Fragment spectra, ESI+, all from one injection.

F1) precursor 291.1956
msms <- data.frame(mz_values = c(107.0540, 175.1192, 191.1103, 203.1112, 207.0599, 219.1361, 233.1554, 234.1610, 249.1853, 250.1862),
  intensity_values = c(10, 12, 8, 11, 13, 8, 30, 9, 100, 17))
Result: Best ion formula, uncertain: C18H27O3+. Estimated probability 0.79. Retention 388 s.
Fragment ions: m/z 233.1554 C15H21O2+ loss of C3H6O; m/z 249.1853 C16H25O2+ loss of C2H2O

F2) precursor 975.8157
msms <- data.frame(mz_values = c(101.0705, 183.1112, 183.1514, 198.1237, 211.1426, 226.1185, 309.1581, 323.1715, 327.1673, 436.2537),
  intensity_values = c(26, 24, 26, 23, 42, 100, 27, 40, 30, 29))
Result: By mass alone: 101.0705 C4H9N2O+. No confident formula. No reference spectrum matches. Retention 297 s.

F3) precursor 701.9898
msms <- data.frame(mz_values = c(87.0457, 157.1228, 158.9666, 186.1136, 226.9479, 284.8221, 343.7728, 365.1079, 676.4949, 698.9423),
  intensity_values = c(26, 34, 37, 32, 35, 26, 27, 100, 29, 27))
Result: By mass alone: 87.0457 C4H7O2+. No confident formula. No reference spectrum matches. Retention 601 s.

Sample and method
Organism or sample type: Homo sapiens
MS platform: maXis
Run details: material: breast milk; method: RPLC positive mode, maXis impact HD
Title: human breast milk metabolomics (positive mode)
